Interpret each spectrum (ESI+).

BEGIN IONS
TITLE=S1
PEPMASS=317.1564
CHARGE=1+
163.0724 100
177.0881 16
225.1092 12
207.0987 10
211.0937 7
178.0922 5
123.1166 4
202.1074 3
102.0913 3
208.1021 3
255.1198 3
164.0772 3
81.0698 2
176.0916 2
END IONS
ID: Tentative composition C13H26NaO7+. This ion alone may not settle the call. Estimated probability 0.83. RT 202 s.
Peak formulas, by exact mass: 123.1166 = C9H15+ | 211.0937 = C9H16NaO4+ | 225.1092 = C10H18NaO4+

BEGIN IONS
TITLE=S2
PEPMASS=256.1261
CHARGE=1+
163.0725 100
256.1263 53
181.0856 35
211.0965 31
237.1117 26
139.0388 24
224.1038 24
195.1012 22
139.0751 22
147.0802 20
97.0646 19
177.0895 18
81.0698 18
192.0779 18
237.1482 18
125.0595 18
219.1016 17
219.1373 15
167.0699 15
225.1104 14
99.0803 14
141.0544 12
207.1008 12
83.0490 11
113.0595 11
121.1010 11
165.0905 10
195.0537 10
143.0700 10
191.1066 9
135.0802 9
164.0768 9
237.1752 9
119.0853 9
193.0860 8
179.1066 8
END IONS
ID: Small ions: 143.0700 C7H11O3+, 113.0595 C6H9O2+, 99.0803 C6H11O+, 97.0646 C6H9O+, 83.0490 C5H7O+. No confident formula. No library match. RT 205 s.

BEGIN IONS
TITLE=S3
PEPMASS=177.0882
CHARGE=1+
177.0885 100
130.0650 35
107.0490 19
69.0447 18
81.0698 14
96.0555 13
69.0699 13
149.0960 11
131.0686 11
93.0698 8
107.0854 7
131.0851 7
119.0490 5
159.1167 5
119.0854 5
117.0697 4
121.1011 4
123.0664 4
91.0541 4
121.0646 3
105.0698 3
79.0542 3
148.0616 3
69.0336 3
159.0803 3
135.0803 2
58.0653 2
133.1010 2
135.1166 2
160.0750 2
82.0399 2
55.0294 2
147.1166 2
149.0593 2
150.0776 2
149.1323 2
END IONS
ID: Ion formula C9H14NaO2+; adduct and structure open. This ion alone may not settle the call. RT 202 s.

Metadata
Source: Alternaria
Instrument: Q Exactive
Run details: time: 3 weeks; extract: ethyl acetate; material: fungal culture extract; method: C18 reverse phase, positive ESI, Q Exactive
Study: Chemical and Genetic Fungal Diversity
Accession: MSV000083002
